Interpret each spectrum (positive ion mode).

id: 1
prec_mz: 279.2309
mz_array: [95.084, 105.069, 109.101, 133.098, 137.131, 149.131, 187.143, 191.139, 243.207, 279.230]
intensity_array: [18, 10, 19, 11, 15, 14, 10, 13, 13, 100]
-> Ion formula C18H31O2+; adduct and structure open. This scan alone may not settle the call. Eluted at 7.1 min.

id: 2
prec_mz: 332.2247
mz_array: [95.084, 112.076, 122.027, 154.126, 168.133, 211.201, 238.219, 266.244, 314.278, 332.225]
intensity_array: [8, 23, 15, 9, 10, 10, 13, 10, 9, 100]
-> Ion formula probably C17H34NO3S+. Eluted at 6.2 min.

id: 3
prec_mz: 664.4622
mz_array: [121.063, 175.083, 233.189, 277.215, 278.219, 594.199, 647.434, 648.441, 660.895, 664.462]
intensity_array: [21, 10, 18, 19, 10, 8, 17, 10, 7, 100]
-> Ion formula C34H66NO11+; adduct and structure open. Eluted at 5.5 min.
Assigned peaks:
  233.189 C16H25O+
  277.215 C18H29O2+
  647.434 C34H63O11+ (NH3 lost)
  664.462 C34H66NO11+ precursor

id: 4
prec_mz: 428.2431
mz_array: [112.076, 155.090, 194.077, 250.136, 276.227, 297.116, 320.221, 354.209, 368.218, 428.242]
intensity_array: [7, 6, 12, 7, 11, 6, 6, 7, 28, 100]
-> Ion formula probably C25H34NO5+. Eluted at 6.5 min.

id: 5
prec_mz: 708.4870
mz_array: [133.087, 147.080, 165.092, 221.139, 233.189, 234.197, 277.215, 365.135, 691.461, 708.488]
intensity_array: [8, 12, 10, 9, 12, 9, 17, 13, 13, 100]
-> Ion formula probably C36H70NO12+. Eluted at 5.5 min.
Ranked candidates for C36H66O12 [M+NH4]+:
  5% Octoxynol-11, CC(C)(C)CC(C)(C)c1ccc(OCCOCCOCCOCCOCCOCCOCCOCCOCCOCCOCCO)cc1
  4% CCCCCCCCc1ccc(OCCOCCOCCOCCOCCOCCOCCOCCOCCOCCOCCO)cc1
  3% CCCCCCCCOCCOCCOCCOCCOCCOCCOCCOCCOCCOCCOCCOc1ccccc1
  88% something else
Assigned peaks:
  147.080 C10H11O+
  221.139 C10H21O5+
  233.189 C16H25O+
  234.197 C16H26O+•
  277.215 C18H29O2+
  691.461 C36H67O12+ (NH3 lost)
  708.488 C36H70NO12+ precursor

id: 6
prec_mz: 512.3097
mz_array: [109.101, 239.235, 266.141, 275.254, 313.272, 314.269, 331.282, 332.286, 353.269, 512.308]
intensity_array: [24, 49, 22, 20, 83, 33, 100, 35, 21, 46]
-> Low-mass fragments fit 109.101 C8H13+. Formula: undetermined. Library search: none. Eluted at 5.9 min.

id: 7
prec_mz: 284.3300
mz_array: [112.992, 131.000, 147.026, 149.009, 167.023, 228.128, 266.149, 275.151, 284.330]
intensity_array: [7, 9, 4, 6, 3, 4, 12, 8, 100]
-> Ion formula probably C19H42N+. Eluted at 5.9 min.

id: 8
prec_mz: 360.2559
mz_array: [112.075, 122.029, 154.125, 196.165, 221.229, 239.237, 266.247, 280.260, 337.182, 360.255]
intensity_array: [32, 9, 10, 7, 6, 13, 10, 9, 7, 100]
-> Ion formula probably C19H38NO3S+. Eluted at 7.4 min.

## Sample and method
Organism or sample type: Alcyonacea (coral)
Instrument: maXis 4G
Study design: Extracts of coral samples and some cyanobacterial collections were profiled by LC-MS/MS for a GNPS molecular networking survey.
Preparation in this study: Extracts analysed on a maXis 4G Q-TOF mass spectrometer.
Sample metadata: method: maXis 4G, LC-MS/MS; material: coral extract
Title: SIO coral
Tags: coral
